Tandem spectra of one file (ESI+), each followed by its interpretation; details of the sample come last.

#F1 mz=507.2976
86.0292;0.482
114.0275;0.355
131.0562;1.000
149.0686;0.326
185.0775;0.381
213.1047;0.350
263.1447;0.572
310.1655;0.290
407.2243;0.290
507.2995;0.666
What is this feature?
No formula scored well. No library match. Retention time: 2.3 min.

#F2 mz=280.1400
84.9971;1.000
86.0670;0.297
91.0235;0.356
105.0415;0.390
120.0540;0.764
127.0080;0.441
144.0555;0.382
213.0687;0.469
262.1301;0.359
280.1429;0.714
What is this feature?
Fragments with one fitting formula: 144.0555 C8H6N3+. No formula scored well. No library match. Retention time: 2.4 min.

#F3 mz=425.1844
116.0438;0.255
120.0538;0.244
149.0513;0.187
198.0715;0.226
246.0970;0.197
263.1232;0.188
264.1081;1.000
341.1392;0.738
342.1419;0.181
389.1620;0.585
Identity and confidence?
Neutral losses: 2 H2O to 389.1620. No formula scored well. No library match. Retention time: 2.4 min.

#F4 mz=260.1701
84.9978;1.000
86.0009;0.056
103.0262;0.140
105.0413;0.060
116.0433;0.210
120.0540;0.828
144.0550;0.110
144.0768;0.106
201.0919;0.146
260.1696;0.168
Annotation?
Fragments with one fitting formula: 144.0768 C5H10N3O2+. No formula scored well. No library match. Retention time: 2.5 min.

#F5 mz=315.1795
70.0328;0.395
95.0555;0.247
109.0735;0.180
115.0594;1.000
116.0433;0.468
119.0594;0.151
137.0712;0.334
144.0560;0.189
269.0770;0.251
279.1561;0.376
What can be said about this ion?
Fragments with one fitting formula: 137.0712 C7H9N2O+. No formula scored well. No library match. Retention time: 2.6 min.

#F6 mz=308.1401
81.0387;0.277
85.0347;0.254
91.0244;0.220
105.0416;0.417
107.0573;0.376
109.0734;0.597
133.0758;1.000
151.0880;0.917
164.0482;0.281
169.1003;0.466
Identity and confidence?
Fragments with one fitting formula: 169.1003 C13H13+, 133.0758 C8H9N2+. No formula scored well. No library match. Retention time: 2.6 min.

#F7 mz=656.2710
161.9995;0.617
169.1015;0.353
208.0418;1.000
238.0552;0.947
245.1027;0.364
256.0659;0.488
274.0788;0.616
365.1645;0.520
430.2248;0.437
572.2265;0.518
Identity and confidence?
Fragments with one fitting formula: 169.1015 C13H13+. No formula scored well. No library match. Retention time: 2.7 min.

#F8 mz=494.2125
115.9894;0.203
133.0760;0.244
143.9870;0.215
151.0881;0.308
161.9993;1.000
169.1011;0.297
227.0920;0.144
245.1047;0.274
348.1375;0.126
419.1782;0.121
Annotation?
Neutral losses: C2H5NO2 to 419.1782. Fragments with one fitting formula: 169.1011 C13H13+, 133.0760 C8H9N2+. No formula scored well. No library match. Retention time: 2.8 min.

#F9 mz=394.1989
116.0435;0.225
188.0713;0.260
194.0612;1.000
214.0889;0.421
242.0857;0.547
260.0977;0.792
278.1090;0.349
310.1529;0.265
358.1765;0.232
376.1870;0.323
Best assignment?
Neutral losses: H2O to 376.1870, 2 H2O to 358.1765. No formula scored well. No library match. Retention time: 2.9 min.

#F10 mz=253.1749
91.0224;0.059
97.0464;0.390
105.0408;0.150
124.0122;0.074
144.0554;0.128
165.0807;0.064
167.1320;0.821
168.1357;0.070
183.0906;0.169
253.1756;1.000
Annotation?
No formula scored well. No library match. Retention time: 3.0 min.

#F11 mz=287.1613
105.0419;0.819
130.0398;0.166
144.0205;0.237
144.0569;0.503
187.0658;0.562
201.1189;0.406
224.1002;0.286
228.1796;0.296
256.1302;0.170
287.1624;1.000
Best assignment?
Fragments with one fitting formula: 130.0398 C7H4N3+. No formula scored well. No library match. Retention time: 3.0 min.

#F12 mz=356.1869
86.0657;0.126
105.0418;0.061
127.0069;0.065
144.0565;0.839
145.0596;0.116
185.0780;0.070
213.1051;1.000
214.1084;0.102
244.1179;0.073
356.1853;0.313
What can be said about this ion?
Tentative composition C21H26NO4+. Retention time: 3.0 min.

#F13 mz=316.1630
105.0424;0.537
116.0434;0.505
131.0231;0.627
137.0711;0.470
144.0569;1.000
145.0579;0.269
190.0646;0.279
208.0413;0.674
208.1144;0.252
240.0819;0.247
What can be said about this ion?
Fragments with one fitting formula: 137.0711 C7H9N2O+. No formula scored well. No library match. Retention time: 3.0 min.

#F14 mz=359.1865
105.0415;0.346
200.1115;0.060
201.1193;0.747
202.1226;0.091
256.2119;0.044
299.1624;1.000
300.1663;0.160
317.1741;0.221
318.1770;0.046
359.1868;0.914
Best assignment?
Tentative composition C21H27O5+. A better scan would help confirm this. Retention time: 3.3 min.

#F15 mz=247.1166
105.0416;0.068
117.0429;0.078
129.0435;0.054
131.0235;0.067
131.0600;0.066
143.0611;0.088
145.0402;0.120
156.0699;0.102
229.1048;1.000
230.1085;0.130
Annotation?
Neutral losses: H2O to 229.1048. Fragments with one fitting formula: 131.0600 C8H7N2+. Tentative formulas, best first: C10H16N4NaO2+, score 0.11. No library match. Retention time: 3.3 min.

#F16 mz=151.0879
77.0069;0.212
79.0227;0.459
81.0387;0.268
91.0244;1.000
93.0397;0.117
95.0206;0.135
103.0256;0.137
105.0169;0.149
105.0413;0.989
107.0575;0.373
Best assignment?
No formula scored well. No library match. Retention time: 3.3 min.

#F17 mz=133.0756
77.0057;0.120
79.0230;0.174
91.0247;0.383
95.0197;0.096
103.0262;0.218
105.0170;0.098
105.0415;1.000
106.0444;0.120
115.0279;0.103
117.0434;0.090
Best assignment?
Tentative composition C8H9N2+. May be an in-source fragment. Much of the strong signal is not assigned to this ion. Retention time: 3.3 min.

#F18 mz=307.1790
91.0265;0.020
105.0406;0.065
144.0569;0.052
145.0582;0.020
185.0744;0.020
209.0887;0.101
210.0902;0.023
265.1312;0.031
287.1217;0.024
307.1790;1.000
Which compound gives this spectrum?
Neutral losses: C3H6 to 265.1312. No formula scored well. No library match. Retention time: 3.4 min.

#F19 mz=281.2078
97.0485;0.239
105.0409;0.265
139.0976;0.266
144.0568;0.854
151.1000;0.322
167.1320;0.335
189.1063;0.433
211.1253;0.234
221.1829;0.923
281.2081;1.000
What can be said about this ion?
Fragments with one fitting formula: 139.0976 C6H11N4+. No formula scored well. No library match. Retention time: 3.4 min.

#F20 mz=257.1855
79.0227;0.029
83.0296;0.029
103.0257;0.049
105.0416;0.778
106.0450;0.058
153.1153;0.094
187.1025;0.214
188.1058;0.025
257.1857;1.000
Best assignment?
Tentative formulas, best first: C13H25N2O3+, score 0.17. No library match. Retention time: 3.6 min.

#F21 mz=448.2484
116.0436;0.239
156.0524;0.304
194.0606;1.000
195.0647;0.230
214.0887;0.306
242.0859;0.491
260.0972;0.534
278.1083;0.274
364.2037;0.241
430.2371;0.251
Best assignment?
Neutral losses: H2O to 430.2371. No formula scored well. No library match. Retention time: 3.7 min.

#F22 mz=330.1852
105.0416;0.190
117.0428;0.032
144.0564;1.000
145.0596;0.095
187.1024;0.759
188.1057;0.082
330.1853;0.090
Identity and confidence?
Tentative formulas, best first: C15H28N3O3S+, score 0.52. The first would be C15H27N3O3S as [M+H]+. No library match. Retention time: 3.7 min.

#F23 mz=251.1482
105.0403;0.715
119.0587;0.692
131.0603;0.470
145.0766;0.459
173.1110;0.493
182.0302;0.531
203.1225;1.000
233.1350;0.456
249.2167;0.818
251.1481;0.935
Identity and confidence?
No formula scored well. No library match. Retention time: 3.7 min.

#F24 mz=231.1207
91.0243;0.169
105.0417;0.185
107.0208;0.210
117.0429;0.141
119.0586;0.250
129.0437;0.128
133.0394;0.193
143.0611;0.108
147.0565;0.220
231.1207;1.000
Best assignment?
No formula scored well. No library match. Retention time: 3.9 min.

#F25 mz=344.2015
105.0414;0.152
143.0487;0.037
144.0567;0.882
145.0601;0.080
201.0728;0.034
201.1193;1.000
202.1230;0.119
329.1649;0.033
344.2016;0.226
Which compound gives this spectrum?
Tentative formulas, best first: C16H30N3O3S+, score 0.39. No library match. Retention time: 3.9 min.

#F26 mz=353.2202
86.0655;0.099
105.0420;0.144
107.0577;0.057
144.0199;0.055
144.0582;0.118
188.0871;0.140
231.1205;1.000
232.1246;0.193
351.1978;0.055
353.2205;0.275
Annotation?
Tentative composition C20H30N2NaO2+. A better scan would help confirm this. Much of the strong signal is not assigned to this ion. Retention time: 4.0 min.

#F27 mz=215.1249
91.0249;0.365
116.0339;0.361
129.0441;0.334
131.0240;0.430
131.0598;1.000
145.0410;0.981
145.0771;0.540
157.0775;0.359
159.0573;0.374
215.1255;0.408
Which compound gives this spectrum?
No formula scored well. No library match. Retention time: 4.0 min.

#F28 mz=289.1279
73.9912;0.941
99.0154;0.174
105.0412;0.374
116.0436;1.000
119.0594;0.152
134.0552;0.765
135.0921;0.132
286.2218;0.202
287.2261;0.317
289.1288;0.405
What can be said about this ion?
Fragments with one fitting formula: 135.0921 C8H11N2+. No formula scored well. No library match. Retention time: 4.0 min.

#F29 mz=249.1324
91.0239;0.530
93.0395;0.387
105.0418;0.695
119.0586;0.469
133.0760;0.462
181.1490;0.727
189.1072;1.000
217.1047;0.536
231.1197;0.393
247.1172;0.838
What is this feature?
Neutral losses: CH4O to 217.1047. No formula scored well. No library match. Retention time: 4.0 min.

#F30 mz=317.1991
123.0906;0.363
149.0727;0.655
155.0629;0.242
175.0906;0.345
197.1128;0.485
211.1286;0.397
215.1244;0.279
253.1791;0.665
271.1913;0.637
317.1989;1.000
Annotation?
No formula scored well. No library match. Retention time: 4.0 min.

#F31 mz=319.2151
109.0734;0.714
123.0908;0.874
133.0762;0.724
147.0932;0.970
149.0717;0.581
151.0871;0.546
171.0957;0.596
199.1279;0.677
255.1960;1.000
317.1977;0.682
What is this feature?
Fragments with one fitting formula: 151.0871 C8H11N2O+, 133.0762 C8H9N2+, 123.0908 C7H11N2+. No formula scored well. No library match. Retention time: 4.3 min.

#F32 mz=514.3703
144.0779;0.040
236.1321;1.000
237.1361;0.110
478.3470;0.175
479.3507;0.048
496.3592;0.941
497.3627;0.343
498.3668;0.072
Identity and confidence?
Neutral losses: H2O to 496.3592, 2 H2O to 478.3470. No formula scored well. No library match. Retention time: 4.3 min.

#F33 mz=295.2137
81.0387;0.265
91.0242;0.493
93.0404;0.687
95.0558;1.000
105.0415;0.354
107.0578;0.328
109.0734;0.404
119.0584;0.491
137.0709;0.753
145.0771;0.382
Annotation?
No formula scored well. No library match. Retention time: 4.4 min.

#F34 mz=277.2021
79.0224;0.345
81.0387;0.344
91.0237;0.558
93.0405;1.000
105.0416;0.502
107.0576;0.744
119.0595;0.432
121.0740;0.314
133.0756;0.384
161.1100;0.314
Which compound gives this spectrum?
Fragments with one fitting formula: 133.0756 C8H9N2+, 119.0595 C7H7N2+. No formula scored well. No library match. Retention time: 4.4 min.

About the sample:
Study organism: Several mushrooms species
Instrument: impact HD
This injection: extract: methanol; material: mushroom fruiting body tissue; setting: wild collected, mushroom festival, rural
Study: Mount Pisgah Mushrooms 2019 Samples
Tags: Mushrooms, Mount Pisgah
